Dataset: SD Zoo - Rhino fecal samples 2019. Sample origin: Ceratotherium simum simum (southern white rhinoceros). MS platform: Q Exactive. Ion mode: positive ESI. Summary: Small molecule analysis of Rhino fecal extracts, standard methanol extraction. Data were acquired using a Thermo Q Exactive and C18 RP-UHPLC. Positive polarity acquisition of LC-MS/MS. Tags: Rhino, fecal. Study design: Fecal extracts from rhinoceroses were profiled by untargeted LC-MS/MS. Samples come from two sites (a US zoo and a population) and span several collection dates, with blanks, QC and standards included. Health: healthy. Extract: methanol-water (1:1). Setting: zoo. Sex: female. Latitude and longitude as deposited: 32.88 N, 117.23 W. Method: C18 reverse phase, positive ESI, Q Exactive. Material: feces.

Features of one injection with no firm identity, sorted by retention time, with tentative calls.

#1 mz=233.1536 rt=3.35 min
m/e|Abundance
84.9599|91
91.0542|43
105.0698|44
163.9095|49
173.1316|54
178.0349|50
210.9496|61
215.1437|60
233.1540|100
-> Losses from the precursor: H2O to 215.1437, C2H4O2 to 173.1316. Main product ions: 215.1437 C15H19O+, 173.1316 C13H17+, 105.0698 C8H9+, 91.0542 C7H7+. Likely formula C15H20O2 ([M+H]+, ion C15H21O2+).

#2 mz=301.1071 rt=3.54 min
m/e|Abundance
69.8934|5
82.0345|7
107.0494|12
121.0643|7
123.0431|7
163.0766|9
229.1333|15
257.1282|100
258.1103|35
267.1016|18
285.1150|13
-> Low-mass fragments fit 121.0643 C8H9O+, 107.0494 C7H7O+. Formula: undetermined. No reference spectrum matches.

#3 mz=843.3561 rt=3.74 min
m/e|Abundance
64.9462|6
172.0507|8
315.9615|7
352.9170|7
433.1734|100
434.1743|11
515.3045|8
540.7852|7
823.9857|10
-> Best ion formula, uncertain: C46H52N4NaO10+. Another ion of the same compound would help confirm this. Confidence 0.51.

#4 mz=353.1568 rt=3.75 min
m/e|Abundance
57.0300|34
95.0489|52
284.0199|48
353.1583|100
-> Best ion formula, uncertain: C16H26NaO7+. This scan alone may not settle the call.

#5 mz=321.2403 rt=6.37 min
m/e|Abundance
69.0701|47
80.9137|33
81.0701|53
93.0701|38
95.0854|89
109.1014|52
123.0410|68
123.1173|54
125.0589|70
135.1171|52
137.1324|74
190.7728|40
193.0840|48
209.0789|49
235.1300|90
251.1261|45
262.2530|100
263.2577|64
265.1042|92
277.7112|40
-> Best ion formula, uncertain: C18H34NaO3+. Another ion of the same compound would help confirm this. Confidence 0.62.
